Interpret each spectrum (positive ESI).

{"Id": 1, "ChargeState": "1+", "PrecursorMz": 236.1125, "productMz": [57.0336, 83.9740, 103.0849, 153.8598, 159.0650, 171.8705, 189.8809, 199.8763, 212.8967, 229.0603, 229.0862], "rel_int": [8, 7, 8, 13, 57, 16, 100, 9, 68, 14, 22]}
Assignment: Composition C9H18NO6+; not identified further. Much of the strong signal is not assigned to this ion. Observed at 0.8 min. Energy setting: 40.

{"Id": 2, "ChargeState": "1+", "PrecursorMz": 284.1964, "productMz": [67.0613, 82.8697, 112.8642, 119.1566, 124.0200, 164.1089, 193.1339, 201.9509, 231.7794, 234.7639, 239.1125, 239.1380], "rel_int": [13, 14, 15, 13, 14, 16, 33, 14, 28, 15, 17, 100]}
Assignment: Losses from the precursor: C2H7N to 239.1380, C3H9NO2 to 193.1339. Formula candidates: C14H26N3O3+, score 0.12. Observed at 0.6 min. Energy setting: 40.

{"Id": 3, "PrecursorMz": 98.0963, "productMz": [55.0545, 70.0651, 75.0639, 79.0544, 81.0447, 81.0696, 83.0603, 87.9071, 98.0962], "rel_int": [7, 17, 6, 7, 7, 8, 6, 5, 100], "ion": ["C4H7+ (loss of C2H5N)", "C4H8N+ (loss of C2H4)", "", "", "", "C6H9+ (loss of NH3)", "", "", "C6H12N+ (precursor)"]}
Assignment: Likely formula C6H11N ([M+H]+, ion C6H12N+). This scan alone may not settle the call. Observed at 0.3 min. Energy setting: 40.
Structure candidates, most likely first: 2-aminocyclohexanol, NC1CCCCC1O as [M+H-H2O]+, p=0.04; 2,3,4,7-tetrahydro-1H-azepine, C1=CCNCCC1 as [M+H]+, p=0.04; 6-methyl-2,3,4,5-tetrahydropyridine, CC1=NCCCC1 as [M+H]+, p=0.03; none of these, p=0.89

{"Id": 4, "ChargeState": "1+", "PrecursorMz": 125.0709, "productMz": [80.0494, 84.0444, 85.0474, 93.9222, 108.0442], "rel_int": [22, 77, 100, 20, 40], "ion": ["C5H6N+ (loss of CH3NO)", "C4H6NO+ (loss of C2H3N)", "", "", "C6H6NO+ (loss of NH3)"]}
Assignment: Composition C6H9N2O+; not identified further. Observed at 0.6 min. Energy setting: 40.

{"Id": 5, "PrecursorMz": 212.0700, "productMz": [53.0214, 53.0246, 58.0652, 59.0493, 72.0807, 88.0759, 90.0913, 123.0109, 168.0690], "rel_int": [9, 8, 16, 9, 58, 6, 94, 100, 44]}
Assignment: Fragments with one fitting formula: 90.0913 C4H12NO+, 88.0759 C4H10NO+, 72.0807 C4H10N+, 59.0493 C3H7O+, 58.0652 C3H8N+. The spectrum may be mixed. Observed at 0.7 min. Energy setting: 40.

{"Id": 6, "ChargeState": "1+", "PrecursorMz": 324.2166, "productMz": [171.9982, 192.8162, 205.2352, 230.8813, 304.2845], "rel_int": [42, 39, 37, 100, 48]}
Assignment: Tentative composition C18H30NO4+. Much of the strong signal is not assigned to this ion. Observed at 0.2 min. Energy setting: 40.

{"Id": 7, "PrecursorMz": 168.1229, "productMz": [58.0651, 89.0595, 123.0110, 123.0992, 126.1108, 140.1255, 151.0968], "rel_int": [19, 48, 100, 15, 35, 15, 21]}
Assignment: Composition C6H18NO4+; not identified further. The spectrum may be mixed. Observed at 0.6 min. Energy setting: 40.

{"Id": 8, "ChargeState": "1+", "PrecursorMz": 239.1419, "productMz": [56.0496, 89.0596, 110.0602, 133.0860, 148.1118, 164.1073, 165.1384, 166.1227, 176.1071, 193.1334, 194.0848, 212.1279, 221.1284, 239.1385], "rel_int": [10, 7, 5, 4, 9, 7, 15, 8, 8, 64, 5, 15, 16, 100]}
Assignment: Fragments with one fitting formula: 133.0860 C6H13O3+, 89.0596 C4H9O2+. The spectrum may be mixed. Observed at 0.1 min. Energy setting: 40.

{"Id": 9, "PrecursorMz": 143.1065, "productMz": [55.0545, 57.0700, 59.0493, 71.0491, 72.0807, 83.0856, 97.1011, 100.1120, 125.0958, 143.1066], "rel_int": [50, 22, 67, 23, 30, 30, 100, 54, 19, 55], "ion": ["C4H7+ (loss of C4H8O2)", "C4H9+ (loss of C4H6O2)", "C3H7O+ (loss of C5H8O)", "C4H7O+ (loss of C4H8O)", "", "C6H11+ (loss of C2H4O2)", "C7H13+ (loss of CH2O2)", "", "C8H13O+ (loss of H2O)", "C8H15O2+ (precursor)"]}
Assignment: Likely formula C8H14O2 ([M+H]+, ion C8H15O2+). Observed at 0.3 min. Energy setting: 40.

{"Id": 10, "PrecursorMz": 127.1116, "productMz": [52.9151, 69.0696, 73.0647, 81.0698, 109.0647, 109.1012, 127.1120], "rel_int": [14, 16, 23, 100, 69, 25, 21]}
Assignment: Losses from the precursor: C2H6O to 81.0698. Fragments with one fitting formula: 109.1012 C8H13+, 81.0698 C6H9+, 73.0647 C4H9O+, 69.0696 C5H9+. The spectrum may be mixed. Observed at 0.3 min. Energy setting: 40.

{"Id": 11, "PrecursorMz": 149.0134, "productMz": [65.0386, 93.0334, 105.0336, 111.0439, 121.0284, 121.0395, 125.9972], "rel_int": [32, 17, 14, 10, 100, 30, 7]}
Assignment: Not annotated. The spectrum may be mixed. Observed at 0.4 min. Energy setting: 40.

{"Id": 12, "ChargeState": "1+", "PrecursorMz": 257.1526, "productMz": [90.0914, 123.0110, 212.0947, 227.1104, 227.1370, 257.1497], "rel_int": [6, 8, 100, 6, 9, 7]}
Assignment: Losses from the precursor: C2H7N to 212.0947. Fragments with one fitting formula: 90.0914 C4H12NO+. Observed at 0.2 min. Energy setting: 40.

{"Id": 13, "ChargeState": "1+", "PrecursorMz": 230.1398, "productMz": [50.9982, 58.0653, 107.0600, 148.0867, 230.1397], "rel_int": [2, 4, 4, 31, 100], "ion": ["", "C3H8N+", "C6H7N2+", "C8H10N3+ (loss of C4H6N2)", "C12H16N5+ (precursor)"]}
Assignment: Tentative composition C12H16N5+. Observed at 0.5 min. Energy setting: 40.

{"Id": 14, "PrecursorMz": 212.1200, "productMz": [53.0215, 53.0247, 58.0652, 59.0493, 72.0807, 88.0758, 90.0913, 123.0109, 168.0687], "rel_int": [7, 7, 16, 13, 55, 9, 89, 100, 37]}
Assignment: Fragments with one fitting formula: 72.0807 C4H10N+, 58.0652 C3H8N+. The spectrum may be mixed. Observed at 0.7 min. Energy setting: 40.

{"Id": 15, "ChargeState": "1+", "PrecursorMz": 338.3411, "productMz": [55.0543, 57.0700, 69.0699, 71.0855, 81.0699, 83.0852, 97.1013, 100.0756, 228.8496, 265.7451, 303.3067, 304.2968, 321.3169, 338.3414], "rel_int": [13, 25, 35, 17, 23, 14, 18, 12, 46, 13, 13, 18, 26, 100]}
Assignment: Composition C22H44NO+; not identified further. Observed at 0.6 min. Energy setting: 40.

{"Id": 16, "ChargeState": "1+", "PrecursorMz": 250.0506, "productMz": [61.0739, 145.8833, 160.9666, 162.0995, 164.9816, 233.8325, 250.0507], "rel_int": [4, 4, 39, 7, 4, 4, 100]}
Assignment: Likely inorganic or metal-containing ion. Observed at 0.8 min. Energy setting: 40.

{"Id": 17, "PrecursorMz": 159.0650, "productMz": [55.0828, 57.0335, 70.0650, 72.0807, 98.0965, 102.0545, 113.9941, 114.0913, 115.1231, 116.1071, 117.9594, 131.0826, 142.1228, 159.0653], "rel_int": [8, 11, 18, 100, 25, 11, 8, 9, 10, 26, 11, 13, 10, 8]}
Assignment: Fragments with one fitting formula: 102.0545 C4H8NO2+, 57.0335 C3H5O+. The spectrum may be mixed. Observed at 0.6 min. Energy setting: 40.

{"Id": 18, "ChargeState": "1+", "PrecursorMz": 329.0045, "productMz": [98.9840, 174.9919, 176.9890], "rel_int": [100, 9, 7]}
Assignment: Formula candidates: C6H11N4O8P2+, score 0.36. Observed at 0.1 min. Energy setting: 40.

{"Id": 19, "ChargeState": "1+", "PrecursorMz": 516.4251, "productMz": [57.0700, 67.0538, 71.0853, 81.0696, 109.1006, 127.1114, 128.8753, 155.1420, 220.8010, 232.7468, 261.1239, 327.2527, 355.2825, 506.1178], "rel_int": [52, 7, 13, 8, 13, 19, 7, 13, 8, 9, 8, 45, 100, 7], "ion": ["C4H9+", "C5H7+", "C5H11+", "C6H9+", "C8H13+", "C8H15O+", "", "C10H19O+", "", "", "", "C19H35O4+", "", ""]}
Assignment: Composition C29H58NO6+; not identified further. Likely class: Glycerolipids. Observed at 0.6 min. Energy setting: 40.

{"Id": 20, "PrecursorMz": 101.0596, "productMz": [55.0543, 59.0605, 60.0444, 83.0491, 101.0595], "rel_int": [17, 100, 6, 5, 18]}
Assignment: Composition C5H9O2+; not identified further. Much of the strong signal is not assigned to this ion. The spectrum may be mixed. Observed at 0.1 min. Energy setting: 40.

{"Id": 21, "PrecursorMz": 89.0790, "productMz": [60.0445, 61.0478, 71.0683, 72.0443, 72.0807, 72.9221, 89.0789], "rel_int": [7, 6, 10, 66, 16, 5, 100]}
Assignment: Likely formula C4H9NO ([M+H]+, ion C4H10NO+). The selected precursor is its M+1 isotope peak. Observed at 0.5 min. Energy setting: 40.

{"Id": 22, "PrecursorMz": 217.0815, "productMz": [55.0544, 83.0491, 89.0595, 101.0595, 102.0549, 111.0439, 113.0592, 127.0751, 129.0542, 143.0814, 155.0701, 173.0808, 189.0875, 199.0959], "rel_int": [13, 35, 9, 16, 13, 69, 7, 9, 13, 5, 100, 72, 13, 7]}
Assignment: Likely formula C8H12N2O5 ([M+H]+, ion C8H13N2O5+). The spectrum may be mixed. Observed at 0.2 min. Energy setting: 40.

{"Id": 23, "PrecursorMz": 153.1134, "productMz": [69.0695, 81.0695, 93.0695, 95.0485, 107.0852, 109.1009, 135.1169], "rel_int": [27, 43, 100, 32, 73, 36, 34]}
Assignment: Tentative composition C7H13N4+. The spectrum may be mixed. Observed at 0.4 min. Energy setting: 40.

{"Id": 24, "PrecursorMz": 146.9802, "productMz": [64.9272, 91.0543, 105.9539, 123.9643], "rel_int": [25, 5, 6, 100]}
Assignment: Reads as magnesium adduct ion (MgC2H4N2O2Cl+). Observed at 0.6 min. Energy setting: 40.

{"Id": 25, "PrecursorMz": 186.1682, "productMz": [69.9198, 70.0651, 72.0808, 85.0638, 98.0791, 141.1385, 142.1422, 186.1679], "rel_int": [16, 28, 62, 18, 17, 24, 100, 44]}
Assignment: Composition C10H21N2O+; not identified further. The selected precursor is its M+1 isotope peak. The spectrum may be mixed. Observed at 0.7 min. Energy setting: 40.

{"Id": 26, "PrecursorMz": 112.0868, "productMz": [70.0651, 80.9271, 95.0602, 97.0762], "rel_int": [58, 22, 100, 34], "ion": ["C4H8N+ (loss of CH2N2)", "", "C5H7N2+ (loss of NH3)", ""]}
Assignment: Likely formula C5H9N3 ([M+H]+, ion C5H10N3+). Observed at 0.3 min. Energy setting: 40.
Structure candidates for C5H9N3 [M+H]+, most likely first: Betazole, NCCc1ccn[nH]1, p=0.26; none of these, p=0.74

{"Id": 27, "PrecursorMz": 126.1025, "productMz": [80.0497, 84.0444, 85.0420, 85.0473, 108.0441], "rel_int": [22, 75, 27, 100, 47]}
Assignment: Likely formula C6H11N3 ([M+H]+, ion C6H12N3+). The spectrum may be mixed. Observed at 0.3 min. Energy setting: 40.

{"Id": 28, "PrecursorMz": 199.1691, "productMz": [55.0544, 57.0702, 69.0698, 74.0964, 75.9354, 83.0854, 111.0434, 111.0807, 111.1168, 116.9621, 134.9725, 158.1544], "rel_int": [19, 19, 100, 12, 22, 16, 17, 11, 81, 78, 65, 36], "ion": ["C4H7+", "C4H9+", "C5H9+", "", "", "C6H11+", "", "C7H11O+ (loss of C5H12O)", "C8H15+ (loss of C4H8O2)", "", "", ""]}
Assignment: Tentative composition C12H23O2+. This spectrum alone may not be enough to confirm it. Observed at 0.3 min. Energy setting: 40.
Structure candidates for C12H24O3 [M+H-H2O]+, most likely first: CC(C)C(=O)OCC(C)(C)C(O)C(C)C, p=0.12; none of these, p=0.88

{"Id": 29, "PrecursorMz": 210.1334, "productMz": [57.0336, 70.0650, 88.0756, 106.0861, 118.0861, 139.1230, 167.1542, 182.1175, 192.1233, 210.1333], "rel_int": [5, 19, 41, 100, 18, 23, 6, 6, 5, 98], "ion": ["C3H5O+", "C4H8N+", "C4H10NO+", "C4H12NO2+", "C5H12NO2+ (loss of C3H8O3)", "", "", "", "C8H18NO4+ (loss of H2O)", "C8H20NO5+ (precursor)"]}
Assignment: Likely bis-tris, OCCN(CCO)C(CO)(CO)CO or a close isomer (C8H19NO5, [M+H]+). Likely class: Organonitrogen compounds. Observed at 0.0 min. Energy setting: 40.
Structure candidates for C8H19NO5 [M+H]+, most likely first: bis-tris, OCCN(CCO)C(CO)(CO)CO, p=0.43; none of these, p=0.57

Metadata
Acquired on: Thermo Q Exactive HF-X Orbitrap
Run type: pooled QC
Method: data-dependent MS/MS, positive mode
Sample: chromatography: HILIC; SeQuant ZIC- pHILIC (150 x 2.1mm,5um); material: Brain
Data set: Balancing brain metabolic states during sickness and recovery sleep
